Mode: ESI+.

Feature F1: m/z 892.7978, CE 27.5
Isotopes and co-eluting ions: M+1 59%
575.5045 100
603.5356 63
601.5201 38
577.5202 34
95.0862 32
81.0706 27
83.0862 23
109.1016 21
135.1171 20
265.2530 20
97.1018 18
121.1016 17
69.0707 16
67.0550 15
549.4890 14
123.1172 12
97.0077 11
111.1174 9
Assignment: Best ion formula, uncertain: C55H106NO7+. Observed at 16.8 min.
Peak assignments: 67.0550 C5H7+; 69.0707 C5H9+; 81.0706 C6H9+; 83.0862 C6H11+; 95.0862 C7H11+; 97.1018 C7H13+; 109.1016 C8H13+; 111.1174 C8H15+; 121.1016 C9H13+; 123.1172 C9H15+; 135.1171 C10H15+; 265.2530 C18H33O+; 549.4890 C35H65O4+; 575.5045 C37H67O4+; 577.5202 C37H69O4+; 603.5356 C39H71O4+

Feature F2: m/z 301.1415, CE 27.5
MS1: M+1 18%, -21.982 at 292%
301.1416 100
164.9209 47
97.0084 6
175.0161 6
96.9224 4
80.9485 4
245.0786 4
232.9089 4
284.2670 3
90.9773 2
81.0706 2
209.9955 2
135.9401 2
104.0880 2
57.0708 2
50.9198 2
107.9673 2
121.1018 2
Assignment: Ion formula C16H22NaO4+; adduct and structure open. This ion alone may not settle the call. Observed at 16.8 min.

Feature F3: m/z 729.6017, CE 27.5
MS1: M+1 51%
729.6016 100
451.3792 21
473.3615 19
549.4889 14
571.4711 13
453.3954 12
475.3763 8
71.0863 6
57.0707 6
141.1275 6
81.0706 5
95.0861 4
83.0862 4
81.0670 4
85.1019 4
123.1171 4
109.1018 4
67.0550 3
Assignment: Best ion formula, uncertain: C44H82NaO6+. Observed at 16.8 min.
Peak assignments: 57.0707 C4H9+; 67.0550 C5H7+; 71.0863 C5H11+; 81.0706 C6H9+; 83.0862 C6H11+; 85.1019 C6H13+; 95.0861 C7H11+; 109.1018 C8H13+; 123.1171 C9H15+; 141.1275 C9H17O+; 473.3615 C28H50NaO4+; 475.3763 C28H52NaO4+; 571.4711 C35H64NaO4+ (loss of C9H18O2); 729.6016 C44H82NaO6+ (precursor)

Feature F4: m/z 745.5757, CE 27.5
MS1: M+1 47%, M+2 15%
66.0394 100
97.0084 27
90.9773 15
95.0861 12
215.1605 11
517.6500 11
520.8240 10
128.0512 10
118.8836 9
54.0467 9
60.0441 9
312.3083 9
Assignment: Ion formula C44H82KO6+; adduct and structure open. This ion alone may not settle the call. Some main peaks are unassigned, so the spectrum may be mixed. Observed at 16.7 min.

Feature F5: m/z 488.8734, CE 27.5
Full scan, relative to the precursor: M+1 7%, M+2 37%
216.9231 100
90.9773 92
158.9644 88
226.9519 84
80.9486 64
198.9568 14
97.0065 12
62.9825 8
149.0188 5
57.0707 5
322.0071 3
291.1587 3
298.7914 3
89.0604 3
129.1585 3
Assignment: Likely inorganic or metal-containing ion. Observed at 16.6 min.

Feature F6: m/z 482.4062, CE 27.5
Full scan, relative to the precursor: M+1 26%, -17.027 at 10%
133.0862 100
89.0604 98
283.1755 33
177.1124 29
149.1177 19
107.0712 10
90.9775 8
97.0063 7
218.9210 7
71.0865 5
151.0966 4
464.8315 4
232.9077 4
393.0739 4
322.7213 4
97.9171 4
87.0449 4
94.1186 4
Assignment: Ion C25H56NO7+, likely [M+NH4]+ of C25H52O7; structure open. Likely class: Organooxygen compounds. Observed at 16.7 min.
Peak assignments: 71.0865 C5H11+; 107.0712 C4H11O3+; 149.1177 C7H17O3+; 151.0966 C6H15O4+; 283.1755 C12H27O7+ (loss of C13H29N)
Ranked candidates for C25H52O7 [M+NH4]+: CCCCCCCCCCCCCOCCOCCOCCOCCOCCOCCO (0.27); CCCCCCCCCCCC(C)OCCOCCOCCOCCOCCOCCO (in silico) (0.08); none of these (0.65)

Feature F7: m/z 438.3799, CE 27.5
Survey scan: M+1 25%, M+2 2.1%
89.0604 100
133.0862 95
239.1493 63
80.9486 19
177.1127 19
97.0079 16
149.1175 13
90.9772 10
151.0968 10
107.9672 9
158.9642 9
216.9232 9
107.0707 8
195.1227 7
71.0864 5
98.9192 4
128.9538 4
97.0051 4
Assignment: Ion C23H52NO6+, likely [M+NH4]+ of C23H48O6; structure open. Observed at 16.8 min.
Peak assignments: 71.0864 C5H11+; 107.0707 C4H11O3+; 149.1175 C7H17O3+; 151.0968 C6H15O4+; 195.1227 C8H19O5+; 239.1493 C10H23O6+ (loss of C13H29N)
Ranked candidates for C23H48O6 [M+NH4]+: 2-[2-[2-[2-(2-tridecoxyethoxy)ethoxy]ethoxy]ethoxy]ethanol, CCCCCCCCCCCCCOCCOCCOCCOCCOCCO (0.30); CCCCCCCCCCCC(C)OCCOCCOCCOCCOCCO (in silico) (0.07); none of these (0.63)

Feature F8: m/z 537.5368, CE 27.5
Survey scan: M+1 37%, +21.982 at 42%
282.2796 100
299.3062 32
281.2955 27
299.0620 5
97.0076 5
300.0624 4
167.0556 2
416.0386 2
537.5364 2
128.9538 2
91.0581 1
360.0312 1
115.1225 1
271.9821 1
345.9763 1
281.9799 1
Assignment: [M+H]+ of C34H68N2O2; probably N-[2-(hexadecanoylamino)ethyl]hexadecanamide, CCCCCCCCCCCCCCCC(=O)NCCNC(=O)CCCCCCCCCCCCCCC or a near isomer. Observed at 16.7 min.
Peak assignments: 281.2955 C18H37N2+; 282.2796 C18H36NO+; 299.3062 C18H39N2O+; 537.5364 C34H69N2O2+ (precursor)
Ranked candidates for C34H68N2O2 [M+H]+: N-[2-(hexadecanoylamino)ethyl]hexadecanamide, CCCCCCCCCCCCCCCC(=O)NCCNC(=O)CCCCCCCCCCCCCCC (0.73); 2-hexyl-N-[2-(2-hexyldecanoylamino)ethyl]decanamide, CCCCCCCCC(CCCCCC)C(=O)NCCNC(=O)C(CCCCCC)CCCCCCCC (0.04); none of these (0.23)

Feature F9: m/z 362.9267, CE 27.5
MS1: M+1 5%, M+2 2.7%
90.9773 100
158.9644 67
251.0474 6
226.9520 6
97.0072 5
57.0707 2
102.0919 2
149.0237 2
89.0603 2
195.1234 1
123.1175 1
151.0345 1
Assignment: Reads as salt cluster ion (C5H5O10Na6+). Observed at 16.7 min.

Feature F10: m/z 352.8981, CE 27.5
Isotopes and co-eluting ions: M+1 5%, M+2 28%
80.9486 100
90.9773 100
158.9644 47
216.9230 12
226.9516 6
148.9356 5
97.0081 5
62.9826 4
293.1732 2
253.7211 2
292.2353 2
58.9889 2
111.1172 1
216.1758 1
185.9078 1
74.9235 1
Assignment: Likely inorganic or metal-containing ion. Observed at 16.9 min.

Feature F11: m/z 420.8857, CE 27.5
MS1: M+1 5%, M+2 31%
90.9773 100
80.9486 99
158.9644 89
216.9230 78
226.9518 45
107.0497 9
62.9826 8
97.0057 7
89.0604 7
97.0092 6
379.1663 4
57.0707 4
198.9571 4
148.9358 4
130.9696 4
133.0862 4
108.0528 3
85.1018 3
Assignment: Likely inorganic or metal-containing ion. Observed at 16.7 min.

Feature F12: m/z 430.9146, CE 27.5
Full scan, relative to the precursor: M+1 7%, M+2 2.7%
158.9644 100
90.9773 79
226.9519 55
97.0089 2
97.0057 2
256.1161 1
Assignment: Reads as salt cluster ion (C6H6O12Na7+). Observed at 16.8 min.

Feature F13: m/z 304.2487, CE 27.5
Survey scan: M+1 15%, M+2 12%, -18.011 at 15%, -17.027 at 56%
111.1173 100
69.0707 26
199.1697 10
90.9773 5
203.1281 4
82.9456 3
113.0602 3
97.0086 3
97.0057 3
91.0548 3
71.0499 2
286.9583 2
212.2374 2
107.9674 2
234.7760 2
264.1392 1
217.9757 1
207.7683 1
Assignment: [M+NH4]+ of C16H30O4, probably 2,2,4-Trimethyl-1,3-pentadienol diisobutyrate, CC(C)C(=O)OCC(C)(C)C(OC(=O)C(C)C)C(C)C. Observed at 16.7 min.
Peak assignments: 69.0707 C5H9+; 111.1173 C8H15+ (loss of C8H19NO4); 199.1697 C12H23O2+ (loss of C4H11NO2)
Ranked candidates for C16H30O4 [M+NH4]+: 2,2,4-Trimethyl-1,3-pentadienol diisobutyrate, CC(C)C(=O)OCC(C)(C)C(OC(=O)C(C)C)C(C)C (0.87); (3-butanoyloxy-2,2,4-trimethylpentyl) butanoate, CCCC(=O)OCC(C)(C)C(OC(=O)CCC)C(C)C (0.04); none of these (0.09)

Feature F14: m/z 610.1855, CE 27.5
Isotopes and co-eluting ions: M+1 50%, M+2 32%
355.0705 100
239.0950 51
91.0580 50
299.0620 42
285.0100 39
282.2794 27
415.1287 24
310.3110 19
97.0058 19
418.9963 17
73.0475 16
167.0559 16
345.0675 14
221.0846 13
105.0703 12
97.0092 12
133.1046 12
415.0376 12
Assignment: Likely siloxane background ion. Observed at 16.7 min.

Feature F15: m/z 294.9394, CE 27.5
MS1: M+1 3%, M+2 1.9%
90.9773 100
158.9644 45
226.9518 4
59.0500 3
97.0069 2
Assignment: Likely inorganic or metal-containing ion. Observed at 16.9 min.

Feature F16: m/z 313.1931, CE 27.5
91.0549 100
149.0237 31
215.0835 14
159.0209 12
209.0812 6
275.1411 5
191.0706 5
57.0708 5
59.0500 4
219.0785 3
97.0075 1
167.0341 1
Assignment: Formula candidates: C17H30O3P+ 0.38. Fragments with one fitting formula: 91.0549 C7H7+. Commonly read as 91.0549 (benzyl or tropylium), though other structures fit. The spectrum may be mixed. Observed at 16.8 min.

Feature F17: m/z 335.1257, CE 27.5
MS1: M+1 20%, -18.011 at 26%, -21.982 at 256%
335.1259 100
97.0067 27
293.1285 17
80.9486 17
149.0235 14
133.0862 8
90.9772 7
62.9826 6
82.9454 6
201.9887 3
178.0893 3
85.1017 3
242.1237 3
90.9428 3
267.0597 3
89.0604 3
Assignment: Ion formula C19H20NaO4+; adduct and structure open. This ion alone may not settle the call. Observed at 16.8 min.

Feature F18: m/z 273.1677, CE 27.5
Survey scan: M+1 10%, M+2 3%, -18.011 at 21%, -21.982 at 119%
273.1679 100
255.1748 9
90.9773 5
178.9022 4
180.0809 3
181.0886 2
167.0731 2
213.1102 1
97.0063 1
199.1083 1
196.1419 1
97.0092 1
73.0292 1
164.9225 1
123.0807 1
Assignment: Ion formula C12H26NaO5+; adduct and structure open. This ion alone may not settle the call. Observed at 16.8 min.

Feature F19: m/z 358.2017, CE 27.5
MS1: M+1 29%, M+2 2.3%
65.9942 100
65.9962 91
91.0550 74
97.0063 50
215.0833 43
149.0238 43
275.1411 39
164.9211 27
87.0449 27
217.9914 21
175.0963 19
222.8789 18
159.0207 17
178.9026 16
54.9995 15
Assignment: Best ion formula, uncertain: C21H28NO4+. A better scan would help confirm this. Observed at 16.7 min.

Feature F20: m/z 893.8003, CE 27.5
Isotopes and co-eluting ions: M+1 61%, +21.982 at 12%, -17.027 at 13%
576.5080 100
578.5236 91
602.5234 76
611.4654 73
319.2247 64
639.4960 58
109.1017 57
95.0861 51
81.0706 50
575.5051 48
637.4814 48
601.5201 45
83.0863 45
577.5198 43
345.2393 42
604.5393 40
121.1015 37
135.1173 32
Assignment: Best ion formula, uncertain: C55H106NO7+. What was isolated is the M+1 isotope of that ion. Observed at 16.6 min.

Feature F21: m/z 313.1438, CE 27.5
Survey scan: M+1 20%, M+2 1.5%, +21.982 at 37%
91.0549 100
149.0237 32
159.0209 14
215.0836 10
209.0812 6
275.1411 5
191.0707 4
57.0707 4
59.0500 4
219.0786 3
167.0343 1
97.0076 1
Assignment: [M+H]+ of C19H20O4; probably Benzyl butyl phthalate, CCCCOC(=O)c1ccccc1C(=O)OCc1ccccc1 or a near isomer. Observed at 16.7 min.
Peak assignments: 57.0707 C4H9+; 59.0500 C3H7O+; 91.0549 C7H7+; 149.0237 C8H5O3+ (loss of C11H16O); 191.0707 C11H11O3+ (loss of C8H10O); 209.0812 C11H13O4+ (loss of C8H8)
Ranked candidates for C19H20O4 [M+H]+: Benzyl butyl phthalate, CCCCOC(=O)c1ccccc1C(=O)OCc1ccccc1 (0.83); none of these (0.17)

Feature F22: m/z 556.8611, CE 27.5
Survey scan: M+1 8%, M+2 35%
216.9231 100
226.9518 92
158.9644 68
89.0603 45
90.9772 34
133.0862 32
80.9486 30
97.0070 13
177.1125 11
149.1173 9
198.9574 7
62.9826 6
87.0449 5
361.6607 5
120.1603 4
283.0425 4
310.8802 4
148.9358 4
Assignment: Likely inorganic or metal-containing ion. Observed at 16.8 min.

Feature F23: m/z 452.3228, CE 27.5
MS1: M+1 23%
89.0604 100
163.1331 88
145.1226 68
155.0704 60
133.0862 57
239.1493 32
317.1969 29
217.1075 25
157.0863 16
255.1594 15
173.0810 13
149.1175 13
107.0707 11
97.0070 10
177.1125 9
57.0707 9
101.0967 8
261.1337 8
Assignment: [M+NH4]+ of C22H42O8, probably Bis[2-(2-butoxyethoxy)ethyl] hexandioate, CCCCOCCOCCOC(=O)CCCCC(=O)OCCOCCOCCCC. Observed at 16.7 min.
Peak assignments: 57.0707 C4H9+; 89.0604 C4H9O2+; 101.0967 C6H13O+; 107.0707 C4H11O3+; 133.0862 C6H13O3+; 145.1226 C8H17O2+; 149.1175 C7H17O3+; 155.0704 C8H11O3+; 157.0863 C8H13O3+; 163.1331 C8H19O3+; 173.0810 C8H13O4+; 177.1125 C8H17O4+; 217.1075 C10H17O5+; 239.1493 C10H23O6+
Ranked candidates for C22H42O8 [M+NH4]+: Bis[2-(2-butoxyethoxy)ethyl] hexandioate, CCCCOCCOCCOC(=O)CCCCC(=O)OCCOCCOCCCC (0.72); none of these (0.28)

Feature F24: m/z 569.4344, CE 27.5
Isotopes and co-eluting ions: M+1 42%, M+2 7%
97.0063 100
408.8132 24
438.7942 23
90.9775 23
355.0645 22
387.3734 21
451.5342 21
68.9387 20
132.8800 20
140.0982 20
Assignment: Ion formula C35H62KO3+; adduct and structure open. This ion alone may not settle the call. Some main peaks are unassigned, so the spectrum may be mixed. Observed at 16.8 min.

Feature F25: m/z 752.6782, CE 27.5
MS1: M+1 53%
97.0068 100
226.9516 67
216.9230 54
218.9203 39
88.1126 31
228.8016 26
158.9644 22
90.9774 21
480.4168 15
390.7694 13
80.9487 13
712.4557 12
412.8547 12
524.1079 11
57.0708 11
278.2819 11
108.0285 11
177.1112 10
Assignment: Fragments with one fitting formula: 88.1126 C5H14N+, 57.0708 C4H9+. Observed at 16.7 min.

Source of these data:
Sample origin: Homo sapiens
Acquired on: Thermo Q Exactive Orbitrap
Strain: TERT-hWA
Time: day 12
Method: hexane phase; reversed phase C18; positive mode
Material: Adipocyte spheroids
Treatment: adipogenic differentiation cocktail
Extract: hexane phase
Data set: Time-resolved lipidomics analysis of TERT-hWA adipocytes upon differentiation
